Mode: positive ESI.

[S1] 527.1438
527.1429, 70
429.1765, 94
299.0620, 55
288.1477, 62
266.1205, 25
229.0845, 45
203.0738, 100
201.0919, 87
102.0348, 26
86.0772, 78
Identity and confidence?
Fragments with one fitting formula: 102.0348 C7H4N+. Formula: undetermined. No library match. It comes off at 127 s.

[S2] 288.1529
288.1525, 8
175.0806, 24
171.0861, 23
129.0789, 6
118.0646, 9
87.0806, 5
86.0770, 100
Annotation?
Fragments with one fitting formula: 118.0646 C8H8N+. Formula: undetermined. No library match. It comes off at 127 s.

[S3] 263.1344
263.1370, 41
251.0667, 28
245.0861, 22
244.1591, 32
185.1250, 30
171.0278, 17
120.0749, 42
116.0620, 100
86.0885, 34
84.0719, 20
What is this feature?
Formula: undetermined. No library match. It comes off at 107 s.

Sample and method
Species named by the depositors: Homo sapiens
Acquired on: maXis
Preparation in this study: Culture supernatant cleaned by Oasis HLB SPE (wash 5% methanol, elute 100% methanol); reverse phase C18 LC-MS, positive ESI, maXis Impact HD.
Run details: strain: Escherichia coli MS 110-3; method: C18 reverse phase, positive ESI, maXis Impact HD; setting: aerobic; extract: SPE, 100% methanol elution; material: culture supernatant; medium: tryptic soy broth
Data set: HMP cultures full set
Keywords: bacteria, cultures, gut
Repository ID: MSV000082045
